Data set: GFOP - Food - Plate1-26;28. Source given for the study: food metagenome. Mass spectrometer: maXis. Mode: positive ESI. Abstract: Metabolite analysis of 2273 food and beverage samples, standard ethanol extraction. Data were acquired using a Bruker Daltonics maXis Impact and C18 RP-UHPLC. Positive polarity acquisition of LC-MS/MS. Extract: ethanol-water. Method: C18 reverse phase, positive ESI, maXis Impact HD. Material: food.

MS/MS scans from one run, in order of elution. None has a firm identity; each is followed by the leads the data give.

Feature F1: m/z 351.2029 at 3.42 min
strong (>30%): 175.038 [C8H5N3O2+•] 207.066 [C11H11O4+ loss of C6H16N4]
medium (5-30%): 147.043 208.068 351.201 [C17H27N4O4+ precursor]
weak (<5%): 176.043
Result: C17H27N4O4+; most likely C17H26N4O4 as [M+H]+. No structure assigned.
Possible structures for C17H26N4O4 [M+H]+ (probability): CNC(=N)NCCCCNC(=O)C=Cc1cc(OC)c(O)c(OC)c1 (in silico), p=0.11; something else, p=0.89

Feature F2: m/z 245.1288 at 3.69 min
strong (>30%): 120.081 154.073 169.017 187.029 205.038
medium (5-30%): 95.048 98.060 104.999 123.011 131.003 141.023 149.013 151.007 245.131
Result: Ion formula probably C14H17N2O2+. Much of the strong signal is not assigned to this ion.

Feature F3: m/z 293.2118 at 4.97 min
strong (>30%): 81.071 [C6H9+] 95.086 [C7H11+ loss of C11H18O3] 105.070 [C8H9+ loss of C10H20O3] 107.087 [C8H11+ loss of C10H18O3] 117.071 119.086 [C9H11+ loss of C9H18O3] 131.086 [C10H11+ loss of C8H18O3] 133.102 [C10H13+ loss of C8H16O3] 145.101 [C11H13+ loss of C7H16O3] 147.116 149.096 [C10H13O+ loss of C8H16O2] 151.112 [C10H15O+ loss of C8H14O2] 163.113 275.200 [C18H27O2+ loss of H2O]
Result: C18H29O3+; most likely C18H28O3 as [M+H]+. No structure assigned.

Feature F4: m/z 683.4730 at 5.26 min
strong (>30%): 351.215 [C18H32NaO5+] 353.231 [C18H34NaO5+]
medium (5-30%): 352.218 354.236 369.209 379.287 622.019
Result: Ion formula probably C36H68NaO10+.

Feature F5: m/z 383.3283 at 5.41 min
strong (>30%): 348.290 [C22H38NO2+ loss of H2O + NH3] 365.317 [C22H41N2O2+ loss of H2O]
medium (5-30%): 72.082 119.083 330.281 [C22H36NO+ loss of 2 H2O + NH3] 349.294 366.326 381.260
weak (<5%): 95.084 109.102 [C8H13+] 121.102 [C9H13+] 147.119 242.181
Result: C22H43N2O3+; most likely C22H42N2O3 as [M+H]+. No structure assigned.

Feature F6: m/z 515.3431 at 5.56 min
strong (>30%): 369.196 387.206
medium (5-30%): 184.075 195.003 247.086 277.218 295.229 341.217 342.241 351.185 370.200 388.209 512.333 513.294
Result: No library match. No confident formula.

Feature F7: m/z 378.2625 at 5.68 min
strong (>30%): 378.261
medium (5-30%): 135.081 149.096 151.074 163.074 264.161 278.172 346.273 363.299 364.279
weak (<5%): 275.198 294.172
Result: Ion formula probably C20H37NNaO4+. This ion alone may not settle the call.

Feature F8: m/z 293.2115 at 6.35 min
strong (>30%): 81.070 [C6H9+] 91.055 [C7H7+] 93.070 [C7H9+] 95.086 [C7H11+ loss of C11H18O3] 97.102 [C7H13+ loss of C11H16O3] 105.071 [C8H9+ loss of C10H20O3] 107.085 [C8H11+ loss of C10H18O3] 109.102 [C8H13+ loss of C10H16O3] 119.085 [C9H11+ loss of C9H18O3] 121.101 [C9H13+ loss of C9H16O3] 125.096 [C8H13O+ loss of C10H16O2] 133.101 [C10H13+ loss of C8H16O3] 147.118 [C11H15+ loss of C7H14O3] 277.217
Result: The ion is C18H29O3+.

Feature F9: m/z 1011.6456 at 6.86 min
strong (>30%): 337.276 [C21H37O3+] 520.341
medium (5-30%): 184.074 [C5H15NO4P+] 247.058 [C6H16O8P+] 313.278 338.281 473.269 492.309 [C24H47NO7P+] 493.311 497.310 502.292 506.327 521.347
weak (<5%): 542.326
Result: C50H97N2O14P2+; most likely C25H48NO7P as [2M+H]+. No structure assigned. This ion alone may not settle the call.

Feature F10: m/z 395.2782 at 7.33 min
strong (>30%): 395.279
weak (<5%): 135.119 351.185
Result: Ion formula probably C23H39O5+. A better scan would help confirm this.

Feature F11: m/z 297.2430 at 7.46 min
strong (>30%): 93.071 [C7H9+] 95.087 [C7H11+] 105.070 [C8H9+ loss of C10H24O3] 119.085 [C9H11+ loss of C9H22O3] 147.117 [C11H15+ loss of C7H18O3] 151.112 [C10H15O+ loss of C8H18O2] 165.128 [C11H17O+ loss of C7H16O2]
medium (5-30%): 91.054 [C7H7+] 99.082 109.102 [C8H13+ loss of C10H20O3] 121.101 [C9H13+ loss of C9H20O3] 137.095 277.216 295.227
Result: C18H33O3+; most likely C18H32O3 as [M+H]+. No structure assigned.

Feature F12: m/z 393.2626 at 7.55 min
strong (>30%): 319.226 [C18H32NaO3+ loss of C3H6O2] 393.263 [C21H38NaO5+ precursor]
medium (5-30%): 279.235 320.232 391.247
weak (<5%): 261.219 [C16H30NaO+ loss of C5H8O4] 280.234 353.199
Result: Ion formula probably C21H38NaO5+.

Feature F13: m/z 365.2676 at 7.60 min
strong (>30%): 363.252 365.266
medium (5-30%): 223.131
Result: Ion formula probably C20H38NaO4+.

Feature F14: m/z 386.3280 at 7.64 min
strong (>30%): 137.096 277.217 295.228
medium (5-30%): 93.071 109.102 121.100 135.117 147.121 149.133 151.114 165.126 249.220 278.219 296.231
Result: Ion formula probably C22H44NO4+. Much of the strong signal is not assigned to this ion.

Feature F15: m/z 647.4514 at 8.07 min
strong (>30%): 647.451 [C36H64NaO8+ precursor]
medium (5-30%): 317.211 [C20H29O3+] 353.230 [C18H34NaO5+] 645.435
weak (<5%): 279.228 318.217 333.241 [C19H34NaO3+] 335.219 337.204 354.238 355.226 [C21H32NaO3+] 489.323 629.439 [C36H62NaO7+ loss of H2O] 645.339
Result: Ion formula probably C36H64NaO8+.

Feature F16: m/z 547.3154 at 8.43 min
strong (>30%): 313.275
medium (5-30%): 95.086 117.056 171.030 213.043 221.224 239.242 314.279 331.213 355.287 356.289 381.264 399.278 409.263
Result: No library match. No confident formula. Small ions: 171.030 C7H7O5+, 95.086 C7H11+.

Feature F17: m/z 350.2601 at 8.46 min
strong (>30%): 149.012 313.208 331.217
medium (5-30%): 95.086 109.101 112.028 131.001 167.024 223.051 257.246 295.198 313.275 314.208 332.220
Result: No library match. No confident formula. Small ions: 109.101 C8H13+, 95.086 C7H11+.

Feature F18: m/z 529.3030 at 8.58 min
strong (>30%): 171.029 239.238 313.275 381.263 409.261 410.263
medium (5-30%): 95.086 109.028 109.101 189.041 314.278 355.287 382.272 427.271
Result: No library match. No confident formula. Small ions: 109.101 C8H13+, 95.086 C7H11+.

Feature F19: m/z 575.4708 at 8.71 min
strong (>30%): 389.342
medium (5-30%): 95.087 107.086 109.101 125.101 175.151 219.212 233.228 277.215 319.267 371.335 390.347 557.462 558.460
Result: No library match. No confident formula. Small ions: 109.101 C8H13+, 107.086 C8H11+.

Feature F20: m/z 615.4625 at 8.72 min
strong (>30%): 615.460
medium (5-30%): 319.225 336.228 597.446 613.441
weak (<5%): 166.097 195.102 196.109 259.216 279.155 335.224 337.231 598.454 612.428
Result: Ion formula probably C36H64NaO6+. This ion alone may not settle the call.

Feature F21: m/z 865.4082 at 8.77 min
strong (>30%): 171.029 [C7H7O5+] 213.041 341.306 [C21H41O3+] 383.317 [C23H43O4+] 437.290 [C25H41O6+] 557.335 [C29H49O10+]
medium (5-30%): 117.055 [C5H9O3+] 159.065 [C7H11O4+] 231.051 [C9H11O7+] 267.269 [C18H35O+] 342.309 384.321 438.294 515.323 [C27H47O9+]
Result: Ion formula probably C40H65O20+.

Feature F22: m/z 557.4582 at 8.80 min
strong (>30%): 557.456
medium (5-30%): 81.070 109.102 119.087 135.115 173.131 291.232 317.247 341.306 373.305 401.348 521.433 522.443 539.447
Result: The ion is C36H61O4+.

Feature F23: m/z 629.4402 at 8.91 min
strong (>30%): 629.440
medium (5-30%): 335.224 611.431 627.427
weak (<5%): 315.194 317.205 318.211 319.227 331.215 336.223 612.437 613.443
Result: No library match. No confident formula. Neutral losses: H2O to 611.431.

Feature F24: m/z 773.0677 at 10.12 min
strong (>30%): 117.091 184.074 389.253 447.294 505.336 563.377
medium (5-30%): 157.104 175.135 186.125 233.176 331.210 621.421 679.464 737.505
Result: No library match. No confident formula.

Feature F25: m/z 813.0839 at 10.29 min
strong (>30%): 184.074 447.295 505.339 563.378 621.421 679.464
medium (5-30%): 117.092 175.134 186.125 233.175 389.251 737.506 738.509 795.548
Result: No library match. No confident formula. Small ions: 117.092 C6H13O2+.

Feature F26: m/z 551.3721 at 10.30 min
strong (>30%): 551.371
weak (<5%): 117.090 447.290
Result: Ion formula probably C33H52NaO5+. This ion alone may not settle the call.

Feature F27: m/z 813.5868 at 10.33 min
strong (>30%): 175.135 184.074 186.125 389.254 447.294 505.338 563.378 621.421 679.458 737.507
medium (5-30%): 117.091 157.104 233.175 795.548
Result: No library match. No confident formula. Small ions: 117.091 C6H13O2+.

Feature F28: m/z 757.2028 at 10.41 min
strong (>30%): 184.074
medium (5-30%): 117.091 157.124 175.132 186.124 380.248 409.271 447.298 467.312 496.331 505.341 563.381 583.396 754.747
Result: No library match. No confident formula.

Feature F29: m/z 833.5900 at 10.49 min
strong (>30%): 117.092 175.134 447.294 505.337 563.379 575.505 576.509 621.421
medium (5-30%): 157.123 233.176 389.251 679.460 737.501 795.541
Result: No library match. No confident formula. Small ions: 157.123 C9H17O2+.
